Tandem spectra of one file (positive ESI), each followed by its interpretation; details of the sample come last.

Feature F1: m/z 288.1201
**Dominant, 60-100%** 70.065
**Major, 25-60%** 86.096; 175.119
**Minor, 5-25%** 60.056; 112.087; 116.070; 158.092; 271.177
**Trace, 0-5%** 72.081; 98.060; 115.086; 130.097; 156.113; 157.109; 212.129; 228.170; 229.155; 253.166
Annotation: [M+H]+ of C11H18N4O3S; probably methionylhistidine, CSCCC(N)C(=O)NC(Cc1cnc[nH]1)C(=O)O or a near isomer. Likely class: Carboxylic acids and derivatives. What was isolated is the M+1 isotope of that ion. (p = 0.71) The spectrum may be mixed. RT 649 s. Energy setting: 50.

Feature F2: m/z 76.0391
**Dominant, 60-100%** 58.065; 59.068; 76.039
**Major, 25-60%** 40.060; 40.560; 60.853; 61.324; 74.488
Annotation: Best ion formula, uncertain: C2H6NO2+. This scan alone may not settle the call. Much of the strong signal is not assigned to this ion. RT 649 s. Energy setting: 50.

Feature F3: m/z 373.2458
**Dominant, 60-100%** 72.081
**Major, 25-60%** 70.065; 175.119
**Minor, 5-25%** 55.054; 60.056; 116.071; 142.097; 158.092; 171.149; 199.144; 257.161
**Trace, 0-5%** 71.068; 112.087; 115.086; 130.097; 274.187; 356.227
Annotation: Small ions: 171.149 C9H19N2O+, 158.092 C6H12N3O2+, 142.097 C6H12N3O+, 116.071 C5H10NO2+, 72.081 C4H10N+, 70.065 C4H8N+, 55.054 C4H7+. Possible markers: 70.065 (proline immonium). No confident formula. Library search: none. The spectrum may be mixed. RT 649 s. Energy setting: 50.

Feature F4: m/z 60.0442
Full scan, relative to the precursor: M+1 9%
**Dominant, 60-100%** 60.044 [C2H6NO+ precursor]
**Major, 25-60%** 42.034 [C2H4N+ (H2O lost)]
**Minor, 5-25%** 43.018 [C2H3O+ (NH3 lost)]
**Trace, 0-5%** 42.340; 52.260; 54.408; 57.986
Annotation: Ion formula C2H6NO+; adduct and structure open. Possibly formed in the source. (p = 0.99). RT 651 s. Energy setting: 50.

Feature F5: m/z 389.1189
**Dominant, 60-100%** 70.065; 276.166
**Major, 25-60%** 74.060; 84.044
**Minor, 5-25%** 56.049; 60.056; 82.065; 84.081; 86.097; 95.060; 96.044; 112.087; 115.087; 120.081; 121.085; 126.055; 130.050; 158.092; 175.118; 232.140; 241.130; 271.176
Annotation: Small ions: 158.092 C6H12N3O2+, 130.050 C5H8NO3+, 126.055 C6H8NO2+, 120.081 C8H10N+, 115.087 C5H11N2O+, 112.087 C5H10N3+, 96.044 C5H6NO+, 95.060 C5H7N2+, 86.097 C5H12N+, 84.081 C5H10N+, 84.044 C4H6NO+, 82.065 C5H8N+, 74.060 C3H8NO+, 70.065 C4H8N+, 56.049 C3H6N+. Possible markers: 120.081 (phenylalanine immonium), 86.097 (leucine or isoleucine immonium), 84.081 (lysine or pipecolate immonium). No confident formula. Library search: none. The spectrum may be mixed. RT 651 s. Energy setting: 50.

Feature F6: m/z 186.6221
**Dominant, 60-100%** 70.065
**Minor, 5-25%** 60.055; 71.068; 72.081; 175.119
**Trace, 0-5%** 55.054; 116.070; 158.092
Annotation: No confident formula. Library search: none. The spectrum may be mixed. RT 651 s. Energy setting: 50.

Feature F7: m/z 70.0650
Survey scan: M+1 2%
**Dominant, 60-100%** 70.065 [C4H8N+ precursor]
**Trace, 0-5%** 41.038 [C3H5+ (CH3N lost)]; 43.054 [C3H7+ (HCN lost)]; 68.049
Annotation: Ion formula C4H8N+; adduct and structure open. Possibly formed in the source. (p = 0.99). RT 651 s. Energy setting: 50.

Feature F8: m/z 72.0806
**Dominant, 60-100%** 55.054 [C4H7+ (NH3 lost)]; 72.081 [C4H10N+ precursor]
**Minor, 5-25%** 57.057
Annotation: Ion formula C4H10N+; adduct and structure open. Possibly formed in the source. (p = 1.00). RT 651 s. Energy setting: 50.

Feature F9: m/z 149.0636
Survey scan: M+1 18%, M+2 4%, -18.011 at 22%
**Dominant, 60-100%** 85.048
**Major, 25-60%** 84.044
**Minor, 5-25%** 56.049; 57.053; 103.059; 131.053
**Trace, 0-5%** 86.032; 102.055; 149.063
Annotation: Ion formula C5H10NO4+; adduct and structure open. What was isolated is the M+1 isotope of that ion. RT 652 s. Energy setting: 50.

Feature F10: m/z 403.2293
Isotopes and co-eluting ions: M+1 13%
**Dominant, 60-100%** 70.065 [C4H8N+]
**Major, 25-60%** 290.146 [C10H20N5O5+]; 403.230 [C16H31N6O6+ precursor]
**Minor, 5-25%** 60.056; 70.029 [C3H4NO+]; 86.097 [C5H12N+]; 95.060 [C5H7N2+]; 112.078; 112.086 [C5H10N3+]; 115.087 [C5H11N2O+]; 116.071 [C5H10NO2+]; 140.081 [C6H10N3O+]; 158.092 [C6H12N3O2+]; 175.118 [C6H15N4O2+]; 255.109 [C10H15N4O4+]; 272.138 [C15H18N3O2+]; 273.121; 288.203 [C12H26N5O3+]; 386.203 [C16H28N5O6+ (NH3 lost)]
Annotation: Tentatively leucylaspartylarginine, CC(C)CC(N)C(=O)NC(CC(=O)O)C(=O)NC(CCCN=C(N)N)C(=O)O or a related isomer (C16H30N6O6, [M+H]+). Likely class: Polypeptides. (p = 0.52). RT 652 s. Energy setting: 50.

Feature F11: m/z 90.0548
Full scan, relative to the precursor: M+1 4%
**Dominant, 60-100%** 44.049 [C2H6N+ (CH2O2 lost)]
**Trace, 0-5%** 90.055 [C3H8NO2+ precursor]
Annotation: C3H8NO2+; most likely C3H7NO2 as [M+H]+. No structure assigned. This scan alone may not settle the call. (p = 0.71). RT 652 s. Energy setting: 50.
Ranked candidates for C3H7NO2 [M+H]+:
- Alanine, CC(N)C(=O)O (0.31)
- Sarcosine, CNCC(=O)O (0.03)
- something else (0.66)

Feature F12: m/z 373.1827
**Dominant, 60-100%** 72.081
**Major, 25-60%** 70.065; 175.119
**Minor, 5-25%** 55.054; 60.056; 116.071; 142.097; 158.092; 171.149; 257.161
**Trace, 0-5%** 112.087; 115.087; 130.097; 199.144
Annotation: Formula candidates: C14H25N6O6+, score 0.66. If right, neutral C14H24N6O6, [M+H]+. Under C14H25N6O6+: peaks explained: 257.161 C11H21N4O3+, 199.144 C10H19N2O2+, 175.119 C6H15N4O2+, 171.149 C9H19N2O+, 158.092 C6H12N3O2+, 142.097 C6H12N3O+, 130.097 C5H12N3O+, 116.071 C5H10NO2+, 115.087 C5H11N2O+, 72.081 C4H10N+, 70.065 C4H8N+, 55.054 C4H7+. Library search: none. The spectrum may be mixed. RT 653 s. Energy setting: 50.

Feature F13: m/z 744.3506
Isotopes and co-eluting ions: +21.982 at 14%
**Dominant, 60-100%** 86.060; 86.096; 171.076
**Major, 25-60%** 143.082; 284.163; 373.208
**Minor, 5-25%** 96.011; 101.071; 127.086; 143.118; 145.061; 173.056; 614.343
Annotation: Small ions: 173.056 C6H9N2O4+, 171.076 C7H11N2O3+, 145.061 C5H9N2O3+, 143.118 C7H15N2O+, 143.082 C6H11N2O2+, 127.086 C6H11N2O+, 101.071 C4H9N2O+, 86.096 C5H12N+, 86.060 C4H8NO+. Possible markers: 86.096 (leucine or isoleucine immonium). No confident formula. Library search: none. RT 653 s. Energy setting: 50.

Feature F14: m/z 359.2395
**Dominant, 60-100%** 70.065 [C4H8N+]; 86.096 [C5H12N+]
**Major, 25-60%** 84.081 [C5H10N+]; 157.134 [C8H17N2O+]; 175.118 [C6H15N4O2+]; 359.237 [C15H31N6O4+ precursor]
**Minor, 5-25%** 60.056; 69.070 [C5H9+]; 70.035; 110.097 [C7H12N+]; 112.087 [C5H10N3+]; 116.071 [C5H10NO2+]; 129.102 [C6H13N2O+]; 130.098 [C5H12N3O+]; 158.092 [C6H12N3O2+]; 208.027; 340.811
Annotation: Tentatively alanylisoleucylarginine, CCC(C)C(NC(=O)C(C)N)C(=O)NC(CCCN=C(N)N)C(=O)O or a related isomer (C15H30N6O4, [M+H]+). Likely class: Polypeptides. (p = 0.52). RT 653 s. Energy setting: 50.
Ranked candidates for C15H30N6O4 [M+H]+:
- alanylleucylarginine, CC(C)CC(NC(=O)C(C)N)C(=O)NC(CCCN=C(N)N)C(=O)O (0.07)
- alanylisoleucylarginine, CCC(C)C(NC(=O)C(C)N)C(=O)NC(CCCN=C(N)N)C(=O)O (0.04)
- something else (0.89)

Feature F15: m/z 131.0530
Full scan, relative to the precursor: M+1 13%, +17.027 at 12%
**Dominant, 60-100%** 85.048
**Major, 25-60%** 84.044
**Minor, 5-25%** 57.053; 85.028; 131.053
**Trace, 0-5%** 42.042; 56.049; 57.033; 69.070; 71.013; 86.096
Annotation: Ion formula C5H8NO3+; adduct and structure open. What was isolated is the M+1 isotope of that ion. RT 653 s. Energy setting: 50.

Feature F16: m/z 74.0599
**Dominant, 60-100%** 56.049 [C3H6N+ (H2O lost)]; 74.060 [C3H8NO+ precursor]
**Major, 25-60%** 57.033 [C3H5O+ (NH3 lost)]
**Trace, 0-5%** 65.828
Annotation: C3H8NO+; most likely C3H7NO as [M+H]+. No structure assigned. (p = 0.89). RT 653 s. Energy setting: 50.
Ranked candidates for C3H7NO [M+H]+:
- Aminoacetone, CC(=O)CN (0.39)
- Propanamide, CCC(N)=O (0.09)
- 2-aminoprop-2-en-1-ol, C=C(N)CO (0.03)
- something else (0.49)

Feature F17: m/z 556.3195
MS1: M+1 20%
**Dominant, 60-100%** 70.065 [C4H8N+]; 72.081 [C4H10N+]
**Major, 25-60%** 556.319 [C23H42N9O7+ precursor]
**Minor, 5-25%** 75.071; 91.047; 101.071 [C4H9N2O+]; 115.087 [C5H11N2O+]; 116.070 [C5H10NO2+]; 127.086 [C6H11N2O+]; 255.144; 312.167 [C13H22N5O4+]; 356.750; 362.886; 372.956; 500.254
Annotation: C23H42N9O7+; most likely C23H41N9O7 as [M+H]+. No structure assigned. Likely class: Polypeptides. (p = 0.82). RT 654 s. Energy setting: 50.

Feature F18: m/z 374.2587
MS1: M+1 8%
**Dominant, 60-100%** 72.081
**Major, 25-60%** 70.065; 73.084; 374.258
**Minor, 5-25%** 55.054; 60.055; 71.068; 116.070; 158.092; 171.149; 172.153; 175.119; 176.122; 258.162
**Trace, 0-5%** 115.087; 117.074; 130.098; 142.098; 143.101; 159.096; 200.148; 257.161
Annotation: Best ion formula, uncertain: C16H33N6O4+. What was isolated is the M+1 isotope of that ion. (p = 0.78). RT 654 s. Energy setting: 50.

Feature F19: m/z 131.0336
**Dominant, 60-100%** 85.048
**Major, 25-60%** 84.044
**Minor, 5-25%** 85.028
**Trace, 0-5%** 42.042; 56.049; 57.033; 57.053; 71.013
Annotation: C5H7O4+; most likely C5H6O4 as [M+H]+. No structure assigned. Much of the strong signal is not assigned to this ion. The spectrum may be mixed. RT 654 s. Energy setting: 50.

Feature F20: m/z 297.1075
**Dominant, 60-100%** 136.076 [C8H10NO+]
**Major, 25-60%** 70.029 [C3H4NO+]; 74.023 [C2H4NO2+]; 91.054 [C7H7+]; 119.049 [C8H7O+]; 123.044 [C7H7O2+]; 165.054 [C9H9O3+]
**Minor, 5-25%** 62.038; 84.081 [C5H10N+]; 85.084; 88.040 [C3H6NO2+]; 95.049 [C6H7O+]; 98.941; 107.049 [C7H7O+]; 147.045 [C9H7O2+]; 156.892; 182.081 [C9H12NO3+]; 251.104
Annotation: Tentatively NC(CC(=O)NC(Cc1ccc(O)cc1)C(=O)O)C(=O)O (C13H16N2O6, [M+H]+). (p = 0.58). RT 654 s. Energy setting: 50.
Ranked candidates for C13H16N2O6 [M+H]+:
- NC(CC(=O)NC(Cc1ccc(O)cc1)C(=O)O)C(=O)O (0.58)
- Aspartyltyrosine, NC(CC(=O)O)C(=O)NC(Cc1ccc(O)cc1)C(=O)O (0.09)
- something else (0.33)

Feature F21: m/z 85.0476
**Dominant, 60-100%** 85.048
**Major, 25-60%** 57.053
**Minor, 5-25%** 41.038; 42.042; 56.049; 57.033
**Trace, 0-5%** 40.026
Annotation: Ion formula C4H6NO+; adduct and structure open. What was isolated is the M+1 isotope of that ion. RT 655 s. Energy setting: 50.

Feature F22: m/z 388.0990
**Dominant, 60-100%** 120.081 [C8H10N+]
**Major, 25-60%** 84.081 [C5H10N+]
**Minor, 5-25%** 55.934; 70.065 [C4H8N+]; 85.039 [C3H5N2O+]; 95.114; 95.122; 151.983 [C3H6NO2S2+]; 155.116; 173.080 [C8H13O4+]; 195.139; 212.139 [C10H18N3O2+]
Annotation: C15H22N3O5S2+; most likely C15H21N3O5S2 as [M+H]+. No structure assigned. Likely class: Carboxylic acids and derivatives. This scan alone may not settle the call. (p = 0.92). RT 655 s. Energy setting: 50.
Ranked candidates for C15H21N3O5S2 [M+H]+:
- NC(CSSCC(NC(=O)C(N)Cc1ccccc1)C(=O)O)C(=O)O (in silico) (0.18)
- something else (0.82)

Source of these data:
Organism: Escherichia coli
Instrument: Thermo Orbitrap Exploris 240
Sample metadata: dose: 4x MIC; material: culture supernatant; strain: clinical isolate; time: 0 h
Data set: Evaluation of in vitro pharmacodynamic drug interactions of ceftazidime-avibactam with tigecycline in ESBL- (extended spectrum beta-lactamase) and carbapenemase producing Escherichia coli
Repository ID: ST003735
